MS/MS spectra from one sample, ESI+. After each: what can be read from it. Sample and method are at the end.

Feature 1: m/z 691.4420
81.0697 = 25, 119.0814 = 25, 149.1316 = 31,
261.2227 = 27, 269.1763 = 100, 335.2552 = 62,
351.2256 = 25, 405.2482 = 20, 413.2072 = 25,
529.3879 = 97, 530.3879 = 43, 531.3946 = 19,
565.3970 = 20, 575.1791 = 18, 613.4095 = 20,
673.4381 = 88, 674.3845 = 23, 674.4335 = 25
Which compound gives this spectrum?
Precursor loses C6H10O5 to 529.3879. Fragments with one fitting formula: 81.0697 C6H9+. Retention time: 629 s.

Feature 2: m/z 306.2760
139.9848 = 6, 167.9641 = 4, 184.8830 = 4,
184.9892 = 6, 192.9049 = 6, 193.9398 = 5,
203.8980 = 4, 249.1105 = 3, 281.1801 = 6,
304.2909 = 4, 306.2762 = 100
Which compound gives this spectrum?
Best ion formula, uncertain: C18H37NNaO+. This ion alone may not settle the call. Retention time: 614 s.

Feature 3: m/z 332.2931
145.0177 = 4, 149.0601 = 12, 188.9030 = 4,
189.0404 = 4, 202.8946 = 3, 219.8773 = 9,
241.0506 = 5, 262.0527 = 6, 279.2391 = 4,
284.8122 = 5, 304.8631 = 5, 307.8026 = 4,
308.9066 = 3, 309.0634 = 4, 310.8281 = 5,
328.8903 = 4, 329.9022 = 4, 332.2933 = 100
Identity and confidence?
Composition C20H39NNaO+; not identified further. This ion alone may not settle the call. Retention time: 623 s.

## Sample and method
Organism or sample type: Citrus sinensis
Mass spectrometer: maXis 4G
Preparation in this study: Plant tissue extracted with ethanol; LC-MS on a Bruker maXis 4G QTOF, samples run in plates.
This injection: health: Unclassified; genotype: rootstock: 897 (Cleo x Flying Dragon Trifoliate); material: Leaf; strain: Ruby Red; hlb disease rating: 1
Dataset: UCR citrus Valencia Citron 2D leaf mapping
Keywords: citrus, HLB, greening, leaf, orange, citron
